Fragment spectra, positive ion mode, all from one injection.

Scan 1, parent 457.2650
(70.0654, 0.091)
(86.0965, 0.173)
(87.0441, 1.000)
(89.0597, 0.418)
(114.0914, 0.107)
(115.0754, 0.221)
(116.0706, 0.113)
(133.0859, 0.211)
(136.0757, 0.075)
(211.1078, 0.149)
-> Small ions: 136.0757 C8H10NO+, 116.0706 C5H10NO2+, 115.0754 C6H11O2+, 114.0914 C6H12NO+, 89.0597 C4H9O2+, 87.0441 C4H7O2+, 86.0965 C5H12N+, 70.0654 C4H8N+. Ranked ion formulas (unconfirmed): C21H37N4O7+ 0.22. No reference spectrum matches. Observed at 3.1 min.

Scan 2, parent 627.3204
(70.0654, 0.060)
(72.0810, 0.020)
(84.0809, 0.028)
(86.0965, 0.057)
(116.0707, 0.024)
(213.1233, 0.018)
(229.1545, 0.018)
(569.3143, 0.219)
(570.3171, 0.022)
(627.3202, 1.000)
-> Small ions: 116.0707 C5H10NO2+, 86.0965 C5H12N+, 84.0809 C5H10N+, 72.0810 C4H10N+, 70.0654 C4H8N+. No formula scored well. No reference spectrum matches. Observed at 3.1 min.

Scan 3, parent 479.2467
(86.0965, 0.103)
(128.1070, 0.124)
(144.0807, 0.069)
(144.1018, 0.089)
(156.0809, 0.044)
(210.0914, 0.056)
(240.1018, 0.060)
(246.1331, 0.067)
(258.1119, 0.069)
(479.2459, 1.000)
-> Small ions: 156.0809 C11H10N+, 144.0807 C10H10N+, 86.0965 C5H12N+. No formula scored well. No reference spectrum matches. Observed at 3.1 min.

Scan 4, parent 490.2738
(72.0810, 0.341) (C4H10N+)
(86.0965, 0.767) (C5H12N+)
(114.0913, 0.287) (C6H12NO+)
(116.0706, 1.000) (C5H10NO2+)
(128.1069, 0.500) (C7H14NO+)
(181.1699, 0.274) (C11H21N2+)
(209.1648, 0.298) (C12H21N2O+)
(227.1755, 0.730) (C12H23N2O2+)
(237.1597, 0.464) (C13H21N2O2+)
(255.1700, 0.592) (C13H23N2O3+)
-> C22H40N3O9+; most likely C22H39N3O9 as [M+H]+. No structure assigned. Likely class: Carboxylic acids and derivatives. Observed at 3.1 min.

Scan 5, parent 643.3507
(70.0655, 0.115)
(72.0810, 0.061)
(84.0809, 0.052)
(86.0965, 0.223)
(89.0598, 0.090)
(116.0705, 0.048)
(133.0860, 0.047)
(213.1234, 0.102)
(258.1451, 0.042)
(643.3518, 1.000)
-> Small ions: 133.0860 C6H13O3+, 116.0705 C5H10NO2+, 89.0598 C4H9O2+, 86.0965 C5H12N+, 84.0809 C5H10N+, 72.0810 C4H10N+, 70.0655 C4H8N+. No formula scored well. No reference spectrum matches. Observed at 3.1 min.

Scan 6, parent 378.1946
(70.0654, 0.708) (C4H8N+)
(72.0810, 0.554) (C4H10N+)
(84.0809, 0.213) (C5H10N+)
(86.0965, 1.000) (C5H12N+)
(116.0706, 0.414) (C5H10NO2+)
(120.0808, 0.470) (C8H10N+)
(128.1070, 0.205) (C7H14NO+)
(185.1648, 0.333)
(239.1640, 0.177) (C14H23O3+ (C3H9NO3S lost))
(378.1988, 0.390) (C17H32NO6S+ (precursor))
-> C17H32NO6S+; most likely C17H31NO6S as [M+H]+. No structure assigned. This scan alone may not settle the call. Observed at 3.1 min.

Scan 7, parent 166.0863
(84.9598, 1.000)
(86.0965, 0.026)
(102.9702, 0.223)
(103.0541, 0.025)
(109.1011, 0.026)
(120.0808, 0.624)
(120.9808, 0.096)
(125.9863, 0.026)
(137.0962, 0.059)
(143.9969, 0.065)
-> Ion formula C9H12NO2+; adduct and structure open. Some main peaks are unassigned, so the spectrum may be mixed. Observed at 3.1 min.

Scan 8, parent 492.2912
(72.0810, 0.756) (C4H10N+)
(86.0965, 0.696) (C5H12N+)
(114.0914, 1.000) (C6H12NO+)
(128.1070, 0.249) (C7H14NO+)
(185.1648, 0.300) (C10H21N2O+)
(213.1234, 0.161) (C10H17N2O3+)
(213.1595, 0.199) (C11H21N2O2+)
(227.1755, 0.839) (C12H23N2O2+)
(231.1703, 0.161) (C11H23N2O3+)
(255.1701, 0.483) (C13H23N2O3+)
-> C22H42N3O9+; most likely C22H41N3O9 as [M+H]+. No structure assigned. Observed at 3.1 min.

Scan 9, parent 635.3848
(70.0654, 0.023)
(73.0650, 0.023)
(87.0441, 0.154) (C4H7O2+)
(89.0597, 1.000) (C4H9O2+ (*CCOCCO))
(90.0630, 0.019)
(131.0703, 0.042) (C6H11O3+)
(133.0859, 0.497) (C6H13O3+ (*CCOCCOCCO))
(175.0962, 0.021)
(177.1121, 0.099) (C8H17O4+ (*CCOCCOCCOCCO))
(213.1234, 0.084)
-> [M+H]+ of C28H58O15, probably HO-PEG14-OH, OCCOCCOCCOCCOCCOCCOCCOCCOCCOCCOCCOCCOCCOCCO. Likely class: Organooxygen compounds. Observed at 3.1 min.
Chance of each structure for C28H58O15 [M+H]+: HO-PEG14-OH, OCCOCCOCCOCCOCCOCCOCCOCCOCCOCCOCCOCCOCCOCCO 83%; other 17%

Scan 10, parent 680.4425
(73.0650, 0.021)
(87.0441, 0.152) (C4H7O2+)
(89.0598, 1.000) (C4H9O2+)
(103.0389, 0.023)
(131.0703, 0.046) (C6H11O3+)
(133.0859, 0.583) (C6H13O3+)
(175.0967, 0.025)
(177.1121, 0.147) (C8H17O4+)
(221.1387, 0.022)
(447.3475, 0.018)
-> C30H66NO15+; most likely C30H62O15 as [M+NH4]+. No structure assigned. Likely class: Organooxygen compounds. Observed at 3.1 min.
Chance of each structure for C30H62O15 [M+NH4]+: CCOCCOCCOCCOCCOCCOCCOCCOCCOCCOCCOCCOCCOCCOCCO 43%; OCCOCCOCCOCCOCCOCCOCCCCOCCOCCOCCOCCOCCOCCOCCO 17%; other 40%

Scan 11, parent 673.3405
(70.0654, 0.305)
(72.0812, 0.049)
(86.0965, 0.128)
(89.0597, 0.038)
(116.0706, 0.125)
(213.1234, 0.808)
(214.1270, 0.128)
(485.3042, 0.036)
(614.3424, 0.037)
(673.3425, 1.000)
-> Small ions: 116.0706 C5H10NO2+, 86.0965 C5H12N+, 72.0812 C4H10N+, 70.0654 C4H8N+. No formula scored well. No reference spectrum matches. Observed at 3.1 min.

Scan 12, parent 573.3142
(70.0654, 0.255) (C4H8N+)
(72.0810, 0.065) (C4H10N+)
(84.0808, 0.027)
(86.0965, 0.044) (C5H12N+)
(114.0913, 0.078) (C6H12NO+)
(116.0706, 0.134) (C5H10NO2+)
(213.1234, 1.000) (C10H17N2O3+)
(213.1589, 0.050) (C11H21N2O2+)
(214.1268, 0.057)
(241.1545, 0.033)
-> Best ion formula, uncertain: C26H45N4O10+. This scan alone may not settle the call. Observed at 3.1 min.

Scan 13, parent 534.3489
(59.0496, 0.792) (C3H7O+)
(84.0809, 0.179)
(86.0965, 0.383)
(87.0441, 0.130) (C4H7O2+)
(89.0597, 1.000) (C4H9O2+)
(103.0753, 0.923) (C5H11O2+)
(133.0859, 0.565) (C6H13O3+)
(147.1016, 0.299) (C7H15O3+)
(177.1125, 0.152) (C8H17O4+)
(223.1441, 0.251)
-> Best ion formula, uncertain: C23H52NO12+. Likely class: Organooxygen compounds. Observed at 3.1 min.

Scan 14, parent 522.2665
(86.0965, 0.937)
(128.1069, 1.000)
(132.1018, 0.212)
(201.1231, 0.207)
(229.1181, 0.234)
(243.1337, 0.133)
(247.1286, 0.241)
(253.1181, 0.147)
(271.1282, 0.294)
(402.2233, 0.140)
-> Small ions: 86.0965 C5H12N+. No formula scored well. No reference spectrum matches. Observed at 3.1 min.

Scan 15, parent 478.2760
(86.0965, 1.000) (C5H12N+)
(128.1070, 0.935) (C7H14NO+)
(132.1018, 0.157) (C6H14NO2+)
(157.1337, 0.198) (C8H17N2O+)
(185.1284, 0.245) (C9H17N2O2+)
(199.1440, 0.422) (C10H19N2O2+)
(203.1391, 0.207) (C9H19N2O3+)
(209.1285, 0.168) (C11H17N2O2+)
(227.1391, 0.433) (C11H19N2O3+)
(358.2337, 0.161) (C17H32N3O5+ (C4H8O4 lost))
-> C21H40N3O9+; most likely C21H39N3O9 as [M+H]+. No structure assigned. This scan alone may not settle the call. Observed at 3.2 min.

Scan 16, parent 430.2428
(81.0700, 0.095) (C6H9+)
(84.0808, 0.111) (C5H10N+)
(86.0965, 0.197) (C5H12N+)
(102.0913, 0.080) (C5H12NO+)
(115.0389, 0.110) (C5H7O3+)
(123.1168, 0.264) (C9H15+)
(159.0652, 0.271) (C7H11O4+)
(200.1280, 0.395) (C10H18NO3+)
(216.1232, 1.000) (C10H18NO4+)
(430.2409, 0.238) (C21H36NO8+ (precursor))
-> Best ion formula, uncertain: C21H36NO8+. Observed at 3.2 min.
Chance of each structure for C21H35NO8 [M+H]+: CC1(C)CC(OC(=O)CCCC(=O)O)CC(C)(C)N1CCOC(=O)CCCC(=O)O (in silico) 14%; other 86%

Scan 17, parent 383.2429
(101.0597, 0.405) (C5H9O2+)
(147.1169, 0.217) (C11H15+)
(245.1171, 0.158)
(251.1792, 0.175) (C19H23+ (C2H12O6 lost))
(263.1275, 1.000)
(269.1896, 0.365) (C19H25O+ (C2H10O5 lost))
(311.2000, 0.174) (C21H27O2+ (H8O4 lost))
(329.2108, 0.428) (C21H29O3+ (3 H2O lost))
(347.2219, 0.420) (C21H31O4+ (2 H2O lost))
(365.2321, 0.149) (C21H33O5+ (H2O lost))
-> C21H35O6+; most likely C21H34O6 as [M+H]+. No structure assigned. This scan alone may not settle the call. Observed at 3.2 min.

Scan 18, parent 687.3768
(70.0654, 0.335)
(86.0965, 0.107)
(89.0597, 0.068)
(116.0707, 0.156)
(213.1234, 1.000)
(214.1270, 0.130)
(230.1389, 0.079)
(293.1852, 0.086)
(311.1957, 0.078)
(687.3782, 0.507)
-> Small ions: 116.0707 C5H10NO2+, 89.0597 C4H9O2+, 86.0965 C5H12N+, 70.0654 C4H8N+. No formula scored well. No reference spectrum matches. Observed at 3.2 min.

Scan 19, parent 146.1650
(58.0656, 0.057) (C3H8N+ (C4H12N2 lost))
(72.0810, 1.000) (C4H10N+ (C3H10N2 lost))
(75.0919, 0.083) (C3H11N2+ (C4H9N lost))
(84.0809, 0.059)
(86.0965, 0.339) (C5H12N+ (C2H8N2 lost))
(112.1121, 0.291)
(118.0651, 0.170)
(128.1070, 0.228)
(129.1386, 0.157) (C7H17N2+ (NH3 lost))
(146.1652, 0.124) (C7H20N3+ (precursor))
-> [M+H]+ of C7H19N3; probably spermidine, NCCCCNCCCN or a near isomer. Likely class: Organonitrogen compounds. Observed at 3.2 min.
Chance of each structure for C7H19N3 [M+H]+: spermidine, NCCCCNCCCN 47%; other 53%

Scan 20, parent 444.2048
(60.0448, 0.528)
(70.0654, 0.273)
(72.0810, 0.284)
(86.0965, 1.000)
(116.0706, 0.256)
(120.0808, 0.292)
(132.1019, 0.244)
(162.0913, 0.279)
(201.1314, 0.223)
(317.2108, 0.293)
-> Small ions: 132.1019 C6H14NO2+, 120.0808 C8H10N+, 116.0706 C5H10NO2+, 86.0965 C5H12N+, 72.0810 C4H10N+, 70.0654 C4H8N+, 60.0448 C2H6NO+. No formula scored well. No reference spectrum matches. Observed at 3.2 min.

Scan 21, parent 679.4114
(73.0650, 0.022)
(87.0441, 0.183) (C4H7O2+)
(89.0597, 1.000) (C4H9O2+ (*CCOCCO))
(90.0630, 0.017)
(117.0910, 0.017)
(131.0703, 0.039)
(133.0859, 0.496) (C6H13O3+ (*CCOCCOCCO))
(175.0965, 0.022)
(177.1121, 0.094) (C8H17O4+ (*CCOCCOCCOCCO))
(447.3477, 0.013)
-> [M+H]+ of C30H62O16, probably HO-PEG15-OH, OCCOCCOCCOCCOCCOCCOCCOCCOCCOCCOCCOCCOCCOCCOCCO. Likely class: Organooxygen compounds. Observed at 3.2 min.
Chance of each structure for C30H62O16 [M+H]+: HO-PEG15-OH, OCCOCCOCCOCCOCCOCCOCCOCCOCCOCCOCCOCCOCCOCCOCCO 86%; other 14%

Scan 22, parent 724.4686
(73.0651, 0.026)
(81.0337, 0.026)
(87.0442, 0.175) (C4H7O2+)
(89.0598, 1.000) (C4H9O2+)
(103.0390, 0.052) (C4H7O3+)
(131.0703, 0.049) (C6H11O3+)
(133.0859, 0.619) (C6H13O3+)
(175.0966, 0.031)
(177.1122, 0.161) (C8H17O4+)
(447.3470, 0.029)
-> Best ion formula, uncertain: C32H70NO16+. Observed at 3.2 min.
Chance of each structure for C32H66O16 [M+NH4]+: OCCOCCOCCOCCOCCOCCOCCOCCCCOCCOCCOCCOCCOCCOCCOCCO (in silico) 11%; CCOCCOCCOCCOCCOCCOCCOCCOCCOCCOCCOCCOCCOCCOCCOCCO 4%; other 85%

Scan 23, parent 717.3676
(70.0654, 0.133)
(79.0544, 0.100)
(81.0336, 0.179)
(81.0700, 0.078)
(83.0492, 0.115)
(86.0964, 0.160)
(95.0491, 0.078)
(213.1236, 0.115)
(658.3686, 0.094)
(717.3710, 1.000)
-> Small ions: 86.0964 C5H12N+, 83.0492 C5H7O+, 81.0700 C6H9+, 81.0336 C5H5O+, 79.0544 C6H7+, 70.0654 C4H8N+. No formula scored well. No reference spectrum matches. Observed at 3.2 min.

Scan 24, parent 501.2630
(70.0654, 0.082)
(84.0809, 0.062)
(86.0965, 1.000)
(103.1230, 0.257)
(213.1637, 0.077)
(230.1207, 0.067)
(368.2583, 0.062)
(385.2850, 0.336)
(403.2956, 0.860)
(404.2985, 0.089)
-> Small ions: 103.1230 C5H15N2+, 86.0965 C5H12N+, 84.0809 C5H10N+, 70.0654 C4H8N+. No formula scored well. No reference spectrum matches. Observed at 3.2 min.

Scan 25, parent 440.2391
(86.0965, 1.000) (C5H12N+)
(116.0706, 0.183) (C5H10NO2+)
(120.0808, 0.470) (C8H10N+)
(127.1229, 0.266) (C7H15N2+)
(132.0807, 0.182) (C9H10N+)
(151.1230, 0.156) (C9H15N2+)
(166.0863, 0.161) (C9H12NO2+)
(291.1697, 0.385) (C16H23N2O3+ (C5H11NO4 lost))
(303.1695, 0.165) (C17H23N2O3+ (C4H11NO4 lost))
(357.1811, 0.403) (C20H25N2O4+ (CH9NO3 lost))
-> Best ion formula, uncertain: C21H34N3O7+. Observed at 3.2 min.

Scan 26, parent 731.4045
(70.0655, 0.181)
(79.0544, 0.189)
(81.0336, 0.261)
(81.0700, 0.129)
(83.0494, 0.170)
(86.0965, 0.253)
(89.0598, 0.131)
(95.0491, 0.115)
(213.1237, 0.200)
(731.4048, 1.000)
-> Small ions: 89.0598 C4H9O2+, 86.0965 C5H12N+, 83.0494 C5H7O+, 81.0700 C6H9+, 81.0336 C5H5O+, 79.0544 C6H7+, 70.0655 C4H8N+. No formula scored well. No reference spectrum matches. Observed at 3.3 min.

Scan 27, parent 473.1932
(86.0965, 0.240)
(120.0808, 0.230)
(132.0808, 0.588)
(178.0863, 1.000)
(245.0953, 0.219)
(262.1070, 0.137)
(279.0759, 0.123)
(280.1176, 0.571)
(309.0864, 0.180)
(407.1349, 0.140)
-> Small ions: 132.0808 C9H10N+, 120.0808 C8H10N+, 86.0965 C5H12N+. No formula scored well. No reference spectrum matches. Observed at 3.3 min.

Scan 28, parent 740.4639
(73.0650, 0.025)
(87.0441, 0.178) (C4H7O2+)
(89.0597, 1.000) (C4H9O2+ (*CCOCCO))
(90.0631, 0.017)
(117.0909, 0.020)
(131.0703, 0.049) (C6H11O3+)
(133.0859, 0.542) (C6H13O3+ (*CCOCCOCCO))
(175.0964, 0.028)
(177.1121, 0.129) (C8H17O4+ (*CCOCCOCCOCCO))
(221.1385, 0.020)
-> [M+NH4]+ of C32H66O17, probably HO-PEG16-OH, OCCOCCOCCOCCOCCOCCOCCOCCOCCOCCOCCOCCOCCOCCOCCOCCO. Likely class: Organooxygen compounds. Observed at 3.3 min.
Chance of each structure for C32H66O17 [M+NH4]+: HO-PEG16-OH, OCCOCCOCCOCCOCCOCCOCCOCCOCCOCCOCCOCCOCCOCCOCCOCCO 84%; other 16%

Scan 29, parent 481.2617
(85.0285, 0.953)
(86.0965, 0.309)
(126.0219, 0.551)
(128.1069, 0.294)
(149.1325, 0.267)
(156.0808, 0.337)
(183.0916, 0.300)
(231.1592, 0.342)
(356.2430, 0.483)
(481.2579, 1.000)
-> Small ions: 156.0808 C11H10N+, 149.1325 C11H17+, 86.0965 C5H12N+, 85.0285 C4H5O2+. No formula scored well. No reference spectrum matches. Observed at 3.3 min.

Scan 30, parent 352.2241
(86.0965, 0.130) (C5H12N+)
(107.0603, 0.107) (C6H7N2+)
(144.0808, 0.120) (C10H10N+)
(159.0918, 0.273) (C10H11N2+ (C8H19NO4 lost))
(175.1230, 0.562) (C11H15N2+ (C7H15NO4 lost))
(177.1386, 0.125) (C11H17N2+ (C7H13NO4 lost))
(193.1335, 0.161) (C11H17N2O+ (C7H13NO3 lost))
(288.2065, 0.108) (C17H26N3O+ (CH2O2 + H2O lost))
(334.2122, 1.000) (C18H28N3O3+ (H2O lost))
(352.2226, 0.375) (C18H30N3O4+ (precursor))
-> C18H30N3O4+; most likely C18H29N3O4 as [M+H]+. No structure assigned. This scan alone may not settle the call. Observed at 3.3 min.

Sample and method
Source: Homo sapiens
Acquired on: Q Exactive
Study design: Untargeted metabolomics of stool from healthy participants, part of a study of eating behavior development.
Material: stool
Extract: ethanol-water (9:1)
Clinical group: healthy
Method: C18 RP-UHPLC, Q Exactive, positive mode
Project: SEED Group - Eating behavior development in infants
Keywords: Metabolomics
